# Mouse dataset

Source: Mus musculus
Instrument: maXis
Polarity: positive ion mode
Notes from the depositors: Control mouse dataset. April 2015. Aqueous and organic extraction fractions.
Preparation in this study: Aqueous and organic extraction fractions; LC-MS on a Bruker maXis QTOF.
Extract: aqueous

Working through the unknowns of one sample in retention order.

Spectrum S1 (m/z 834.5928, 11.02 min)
146.981 (43%)
184.073 (100%)
650.580 (25%)
651.531 (48%)
652.531 (25%)
653.541 (22%)
773.502 (25%)
775.526 (18%) C45H76O8P+ (loss of C3H9N)
777.532 (23%) C44H76NO8P+•
834.600 (44%) C48H85NO8P+ (precursor)
Result: Tentatively the lipid PC 40:6 (C48H84NO8P, [M+H]+). This scan alone may not settle the call. Confidence 0.66.

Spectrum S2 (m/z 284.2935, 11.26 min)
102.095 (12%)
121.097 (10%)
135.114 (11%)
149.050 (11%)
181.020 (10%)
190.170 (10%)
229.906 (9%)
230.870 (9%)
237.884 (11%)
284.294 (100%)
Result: Tentative composition C18H38NO+.

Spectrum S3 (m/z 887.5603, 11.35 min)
109.100 (19%) C8H13+
184.073 (26%)
283.020 (27%) C8H12O9P+
341.303 (51%) C21H41O3+
342.304 (30%)
627.532 (100%) C41H71O4+
628.538 (44%)
629.546 (78%) C41H73O4+
630.551 (16%)
703.562 (16%) C40H80O7P+
Result: Tentatively the lipid PI 38:4 (C47H83O13P, [M+H]+). Confidence 0.58.

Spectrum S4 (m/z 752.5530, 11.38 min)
146.982 (72%) C2H5NaO4P+
184.073 (100%)
361.271 (45%)
362.279 (37%)
389.298 (29%)
392.288 (29%)
570.544 (22%) C35H72NO4+
573.491 (24%)
577.518 (62%)
613.553 (32%) C39H74NaO3+
Result: Tentative composition C41H80NNaO7P+. This ion alone may not settle the call. Confidence 0.78.

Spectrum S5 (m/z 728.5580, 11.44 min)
135.117 (8%) C10H15+
184.072 (100%)
307.300 (8%) C21H39O+
339.287 (60%) C21H39O3+
340.294 (14%)
341.293 (8%)
542.491 (8%) C36H64NO2+
589.549 (13%)
667.459 (9%)
668.484 (8%)
Result: Tentative composition C41H79NO7P+. Class: Glycerophospholipids. Confidence 0.59.

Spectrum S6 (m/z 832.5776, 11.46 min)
146.981 (38%)
184.073 (100%)
649.514 (19%)
650.575 (14%)
651.527 (16%)
773.494 (13%)
774.565 (10%)
775.518 (12%) C44H74NO8P+•
776.589 (10%) C46H83NO6P+ (loss of C2O2)
832.583 (22%) C48H83NO8P+ (precursor)
Result: Tentatively the lipid PC 40:7 (C48H82NO8P, [M+H]+). Confidence 0.53.

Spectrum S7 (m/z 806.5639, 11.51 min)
146.981 (81%)
184.072 (100%)
603.530 (16%) C39H71O4+
605.543 (16%)
623.494 (16%)
625.519 (24%)
627.530 (23%)
749.503 (30%) C42H72NO8P+•
751.521 (34%) C43H76O8P+ (loss of C3H5N)
806.571 (15%) C46H81NO8P+ (precursor)
Result: Tentatively the lipid PC 38:6 (C46H80NO8P, [M+H]+). Confidence 0.60.

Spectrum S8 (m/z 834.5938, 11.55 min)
146.981 (62%)
184.073 (100%)
649.517 (16%)
650.579 (19%)
651.533 (34%)
652.543 (16%)
775.521 (18%) C45H76O8P+ (loss of C3H9N)
777.537 (20%) C45H78O8P+ (loss of C3H7N)
832.580 (21%)
834.600 (22%) C48H85NO8P+ (precursor)
Result: C48H85NO8P+; most likely C48H84NO8P as [M+H]+. No structure assigned. This scan alone may not settle the call. Confidence 0.73.
